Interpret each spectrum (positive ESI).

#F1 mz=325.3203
91.054 9 C7H7+
95.085 19 C7H11+
97.101 12 C7H13+
109.101 13 C8H13+
111.117 7 C8H15+
121.100 8 C9H13+
123.117 9 C9H15+
127.075 5
135.117 14 C10H15+
149.132 6 C11H17+
161.094 5
199.095 8
217.194 17
225.220 100 C15H29O+
235.204 14
253.215 77
263.235 6
265.990 8
269.174 9
290.261 5
308.159 16
309.164 5
Identity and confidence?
Ion formula probably C20H41N2O+. This scan alone may not settle the call. (p = 0.77). RT = 19.3 min

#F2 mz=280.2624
95.085 18 C7H11+
97.101 9 C7H13+
109.101 17 C8H13+
114.091 8 C6H12NO+
121.101 9 C9H13+
123.117 13 C9H15+
128.107 7 C7H14NO+
133.101 9 C10H13+
135.117 9 C10H15+
137.132 7 C10H17+
142.122 6 C8H16NO+
147.117 8 C11H15+
149.132 10 C11H17+
151.148 7 C11H19+
161.132 8
163.148 9 C12H19+
165.163 10 C12H21+
175.148 7
179.179 8 C13H23+
245.226 60 C18H29+
263.237 77 C18H31O+
280.263 100 precursor
Annotation?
Tentatively the lipid FA 18:2 amide (C18H33NO, [M+H]+). (p = 0.67). RT = 19.5 min

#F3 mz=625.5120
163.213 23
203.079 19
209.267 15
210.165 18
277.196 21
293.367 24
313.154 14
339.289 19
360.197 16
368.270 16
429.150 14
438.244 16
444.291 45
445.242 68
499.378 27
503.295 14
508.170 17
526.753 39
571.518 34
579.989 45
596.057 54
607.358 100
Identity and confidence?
Ion formula probably C36H69N2O6+. Another ion of the same compound would help confirm this. RT = 19.5 min

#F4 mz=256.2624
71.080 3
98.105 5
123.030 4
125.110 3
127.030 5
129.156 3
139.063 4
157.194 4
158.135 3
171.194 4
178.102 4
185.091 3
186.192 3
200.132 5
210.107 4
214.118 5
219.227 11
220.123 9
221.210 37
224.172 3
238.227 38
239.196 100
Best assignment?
Ion formula probably C16H34NO+. RT = 19.6 min

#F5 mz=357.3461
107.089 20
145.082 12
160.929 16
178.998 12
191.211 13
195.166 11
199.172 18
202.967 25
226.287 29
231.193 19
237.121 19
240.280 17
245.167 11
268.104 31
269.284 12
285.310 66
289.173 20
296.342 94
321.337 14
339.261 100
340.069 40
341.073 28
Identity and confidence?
Ion formula probably C21H45N2O2+. This scan alone may not settle the call. RT = 19.7 min

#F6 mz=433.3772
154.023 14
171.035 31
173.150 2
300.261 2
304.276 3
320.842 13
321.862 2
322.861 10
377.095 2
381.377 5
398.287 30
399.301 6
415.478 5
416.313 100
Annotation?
Ion formula probably C27H49N2O2+. This scan alone may not settle the call. Some main peaks are unassigned, so the spectrum may be mixed. RT = 19.7 min

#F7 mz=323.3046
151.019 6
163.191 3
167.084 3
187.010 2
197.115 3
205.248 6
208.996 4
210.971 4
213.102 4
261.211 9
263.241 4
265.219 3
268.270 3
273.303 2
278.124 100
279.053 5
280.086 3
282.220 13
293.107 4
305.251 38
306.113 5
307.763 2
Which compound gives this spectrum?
Ion formula probably C20H39N2O+. This scan alone may not settle the call. Some main peaks are unassigned, so the spectrum may be mixed. RT = 19.8 min

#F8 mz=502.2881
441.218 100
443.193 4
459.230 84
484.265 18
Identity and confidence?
Ion formula C23H46NNaO7P+; adduct and structure open. This scan alone may not settle the call. Some main peaks are unassigned, so the spectrum may be mixed. RT = 19.9 min

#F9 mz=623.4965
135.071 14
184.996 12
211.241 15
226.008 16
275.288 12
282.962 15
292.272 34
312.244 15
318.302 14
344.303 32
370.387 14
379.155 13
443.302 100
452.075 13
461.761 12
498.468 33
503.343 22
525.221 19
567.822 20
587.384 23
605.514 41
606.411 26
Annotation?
Ion formula probably C36H67N2O6+. Another ion of the same compound would help confirm this. Some main peaks are unassigned, so the spectrum may be mixed. RT = 19.9 min

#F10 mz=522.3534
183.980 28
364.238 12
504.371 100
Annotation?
Ion formula C26H53NO7P+; adduct and structure open. This scan alone may not settle the call. Some main peaks are unassigned, so the spectrum may be mixed. RT = 20.0 min

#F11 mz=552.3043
95.085 4
109.101 2
119.085 2
120.966 20
121.101 2
145.997 5 C2H6NNaO3P+
164.008 3
176.992 9 C3H7NaO5P+
195.002 22 C3H9NaO6P+
389.304 26 C25H41O3+
411.286 10 C25H40NaO3+
429.296 14
491.252 25 C25H41NaO6P+
509.262 100 C25H43NaO7P+
Annotation?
Tentatively the lipid LPE 22:4 (C27H48NO7P, [M+Na]+). (p = 0.57). RT = 20.1 min

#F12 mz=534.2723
433.180 100 C30H25O3+
478.235 14 C32H32NO3+
489.143 11
Identity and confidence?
Ion formula probably C34H36N3O3+. This scan alone may not settle the call. (p = 0.74). RT = 20.1 min

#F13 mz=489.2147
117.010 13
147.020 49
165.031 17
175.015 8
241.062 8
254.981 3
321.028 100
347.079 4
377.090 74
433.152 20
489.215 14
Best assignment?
Precursor loses C4H8 to 433.152. Candidate ion formulas, none certain: C23H39O7P2+ (score 0.33, explains 100%); C28H35NaO4P+ (score 0.09, explains 100%). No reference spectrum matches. RT = 20.2 min

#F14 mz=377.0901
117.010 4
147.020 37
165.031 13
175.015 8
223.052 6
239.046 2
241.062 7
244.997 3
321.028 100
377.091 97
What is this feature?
Likely metal adduct ion. (p = 0.66). RT = 20.2 min

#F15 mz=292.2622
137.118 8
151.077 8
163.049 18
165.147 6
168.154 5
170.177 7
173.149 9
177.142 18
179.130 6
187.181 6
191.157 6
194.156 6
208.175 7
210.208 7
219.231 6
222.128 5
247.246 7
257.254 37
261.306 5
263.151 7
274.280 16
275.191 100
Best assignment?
Ion formula probably C19H34NO+. Some main peaks are unassigned, so the spectrum may be mixed. RT = 20.4 min

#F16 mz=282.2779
95.085 10 C7H11+
97.101 14 C7H13+
100.076 7 C5H10NO+
109.101 8 C8H13+
111.080 6 C7H11O+
111.117 10 C8H15+
114.091 12 C6H12NO+
121.101 8 C9H13+
123.117 5 C9H15+
125.096 5 C8H13O+
128.107 9 C7H14NO+
135.117 13 C10H15+
139.111 5 C9H15O+
142.122 7 C8H16NO+
149.132 12 C11H17+
156.138 5 C9H18NO+
163.148 7
170.154 4 C10H20NO+
177.163 5
247.242 34 C18H31+
265.252 30 C18H33O+
282.279 100 precursor
Identity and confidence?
Tentatively the lipid FA 18:1 amide (C18H35NO, [M+H]+). (p = 0.50). RT = 20.4 min

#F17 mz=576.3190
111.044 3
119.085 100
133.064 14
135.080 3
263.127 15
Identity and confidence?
Fragments with one fitting formula: 119.085 C9H11+. Candidate ion formulas, none certain: C24H50NO14+ (score 0.40, explains 91%). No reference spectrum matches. RT = 20.5 min

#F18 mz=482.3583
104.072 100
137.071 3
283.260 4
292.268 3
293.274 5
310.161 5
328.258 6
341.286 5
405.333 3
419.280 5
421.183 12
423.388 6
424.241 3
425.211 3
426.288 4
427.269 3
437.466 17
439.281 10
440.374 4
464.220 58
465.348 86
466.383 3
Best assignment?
Ion formula C24H53NO6P+; adduct and structure open. This scan alone may not settle the call. Some main peaks are unassigned, so the spectrum may be mixed. RT = 20.5 min

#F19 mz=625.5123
95.086 7 C7H11+
128.143 9 C8H18N+
128.954 4
142.160 4 C9H20N+
155.106 5 C9H15O2+
171.149 6 C9H19N2O+
172.132 9 C9H18NO2+
190.933 4
204.943 4
239.948 4
252.951 5
277.218 5
279.231 15 C18H31O2+
295.273 14 C18H35N2O+
296.258 12 C18H34NO2+
323.188 5
405.161 7
467.383 100 C27H51N2O4+
501.295 4
570.259 5
589.495 25 C36H65N2O4+
607.503 53 C36H67N2O5+
Best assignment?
C36H69N2O6+; most likely C36H68N2O6 as [M+H]+. No structure assigned. Class: Fatty Acyls. (p = 0.84). RT = 20.6 min

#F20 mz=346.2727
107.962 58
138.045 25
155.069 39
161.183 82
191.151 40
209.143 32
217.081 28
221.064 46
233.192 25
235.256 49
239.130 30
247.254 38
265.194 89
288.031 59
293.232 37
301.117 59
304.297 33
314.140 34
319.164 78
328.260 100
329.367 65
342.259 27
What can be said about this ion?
Ion formula probably C22H36NO2+. RT = 20.6 min

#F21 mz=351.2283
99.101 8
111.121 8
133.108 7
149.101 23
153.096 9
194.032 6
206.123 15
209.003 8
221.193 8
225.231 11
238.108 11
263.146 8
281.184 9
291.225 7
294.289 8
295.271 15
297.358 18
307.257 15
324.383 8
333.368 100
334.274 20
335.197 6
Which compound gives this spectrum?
Ion formula probably C22H32NaO2+. Another ion of the same compound would help confirm this. RT = 20.6 min

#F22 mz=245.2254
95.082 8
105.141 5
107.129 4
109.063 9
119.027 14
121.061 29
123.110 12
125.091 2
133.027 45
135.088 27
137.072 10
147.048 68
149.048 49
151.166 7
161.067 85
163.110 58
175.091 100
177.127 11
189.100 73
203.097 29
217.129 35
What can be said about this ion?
Ion formula C18H29+; adduct and structure open. This scan alone may not settle the call. Some main peaks are unassigned, so the spectrum may be mixed. RT = 20.7 min

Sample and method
Organism or sample type: Mus musculus
Acquired on: LTQ Orbitrap Velos
Method: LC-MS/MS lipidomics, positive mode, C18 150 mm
Treatment: West Nile virus E218A mutant
Time: 4 days
Strain: C57BL/6J
Material: brain cortex
Extract: MPLEx chloroform/methanol, lipid phase
Data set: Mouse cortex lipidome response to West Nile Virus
